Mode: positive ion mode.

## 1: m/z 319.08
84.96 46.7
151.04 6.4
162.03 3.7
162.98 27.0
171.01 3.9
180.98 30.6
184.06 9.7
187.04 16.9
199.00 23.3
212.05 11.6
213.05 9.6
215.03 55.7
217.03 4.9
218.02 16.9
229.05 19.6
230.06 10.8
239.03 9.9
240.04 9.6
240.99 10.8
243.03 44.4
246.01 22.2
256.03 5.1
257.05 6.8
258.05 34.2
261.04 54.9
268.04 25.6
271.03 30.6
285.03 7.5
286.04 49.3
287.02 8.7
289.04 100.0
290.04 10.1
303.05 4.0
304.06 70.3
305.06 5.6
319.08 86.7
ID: Ion formula probably C16H15O7+. Retention time: 158 s.
Structure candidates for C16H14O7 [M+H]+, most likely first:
7,10-dihydroxy-1,2,3-trimethoxybenzo[c]chromen-6-one, COc1cc2oc(=O)c3c(O)ccc(O)c3c2c(OC)c1OC, p=10%
Drimiopsin D, COc1c(O)cc2oc3c(OC)c(O)cc(C)c3c(=O)c2c1O, p=4%
9H-Xanthen-9-one, 1,3-dihydroxy-2,4,7-trimethoxy-, COc1ccc2oc3c(OC)c(O)c(OC)c(O)c3c(=O)c2c1, p=4%
something else, p=82%

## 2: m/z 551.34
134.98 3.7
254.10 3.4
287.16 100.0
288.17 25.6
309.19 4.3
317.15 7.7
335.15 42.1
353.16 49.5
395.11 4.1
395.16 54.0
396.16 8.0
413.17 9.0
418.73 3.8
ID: Ion formula probably C32H48NaO6+. This scan alone may not settle the call. Retention time: 220 s.

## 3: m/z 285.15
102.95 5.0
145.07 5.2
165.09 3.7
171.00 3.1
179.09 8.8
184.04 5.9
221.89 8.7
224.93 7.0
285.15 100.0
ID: Ion formula probably C16H22NaO3+. Another ion of the same compound would help confirm this. Retention time: 229 s.

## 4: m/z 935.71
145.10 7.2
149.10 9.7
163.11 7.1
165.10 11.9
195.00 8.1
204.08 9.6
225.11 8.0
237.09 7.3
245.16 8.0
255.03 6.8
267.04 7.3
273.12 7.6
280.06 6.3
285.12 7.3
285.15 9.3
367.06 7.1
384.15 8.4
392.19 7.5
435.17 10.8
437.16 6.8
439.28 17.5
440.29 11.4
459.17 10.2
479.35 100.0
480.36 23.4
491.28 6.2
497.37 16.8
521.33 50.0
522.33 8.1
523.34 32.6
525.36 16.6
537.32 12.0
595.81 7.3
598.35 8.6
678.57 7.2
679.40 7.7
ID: Ion formula probably C60H96NaO6+. Another ion of the same compound would help confirm this. Retention time: 276 s.

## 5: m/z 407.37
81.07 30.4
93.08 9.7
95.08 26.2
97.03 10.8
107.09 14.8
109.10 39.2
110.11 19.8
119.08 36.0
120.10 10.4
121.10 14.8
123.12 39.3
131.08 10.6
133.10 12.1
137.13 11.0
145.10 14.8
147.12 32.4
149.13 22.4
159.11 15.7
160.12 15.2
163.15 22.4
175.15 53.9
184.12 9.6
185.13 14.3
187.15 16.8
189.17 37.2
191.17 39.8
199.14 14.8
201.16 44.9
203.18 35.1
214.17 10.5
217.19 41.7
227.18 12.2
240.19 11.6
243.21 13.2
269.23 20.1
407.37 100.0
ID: Ion formula probably C30H47+. Retention time: 280 s.

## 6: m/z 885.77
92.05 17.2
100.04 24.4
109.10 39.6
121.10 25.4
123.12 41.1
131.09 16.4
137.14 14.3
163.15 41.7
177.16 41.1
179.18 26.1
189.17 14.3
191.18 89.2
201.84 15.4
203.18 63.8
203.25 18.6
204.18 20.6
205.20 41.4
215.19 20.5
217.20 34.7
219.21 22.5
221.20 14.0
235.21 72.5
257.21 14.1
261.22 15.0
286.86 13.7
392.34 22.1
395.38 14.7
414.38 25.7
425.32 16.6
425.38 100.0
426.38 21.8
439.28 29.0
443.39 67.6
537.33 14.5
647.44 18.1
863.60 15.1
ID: Ion formula probably C60H101O4+. Retention time: 282 s.

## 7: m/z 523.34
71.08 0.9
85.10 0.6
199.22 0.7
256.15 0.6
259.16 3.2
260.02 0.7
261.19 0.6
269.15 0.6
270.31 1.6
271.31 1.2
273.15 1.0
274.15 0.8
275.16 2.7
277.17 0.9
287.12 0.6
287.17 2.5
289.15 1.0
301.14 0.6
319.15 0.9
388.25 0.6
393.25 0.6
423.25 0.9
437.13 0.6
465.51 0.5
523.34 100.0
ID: Ion formula probably C31H48NaO5+. This scan alone may not settle the call. Retention time: 294 s.

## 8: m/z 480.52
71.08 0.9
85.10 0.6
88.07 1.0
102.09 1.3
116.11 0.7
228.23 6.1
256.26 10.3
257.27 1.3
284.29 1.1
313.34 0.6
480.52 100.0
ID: Likely formula C32H65NO ([M+H]+, ion C32H66NO+). Likely class: Fatty Acyls. Retention time: 344 s.
Structure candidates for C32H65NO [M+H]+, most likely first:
N-octadecyltetradecanamide, CCCCCCCCCCCCCCCCCCNC(=O)CCCCCCCCCCCCC, p=30%
N-hexadecylhexadecanamide, CCCCCCCCCCCCCCCCNC(=O)CCCCCCCCCCCCCCC, p=25%
something else, p=45%

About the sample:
Acquired on: Maxis II HD Bruker q-TOF
Sample metadata: run type: standard
Project: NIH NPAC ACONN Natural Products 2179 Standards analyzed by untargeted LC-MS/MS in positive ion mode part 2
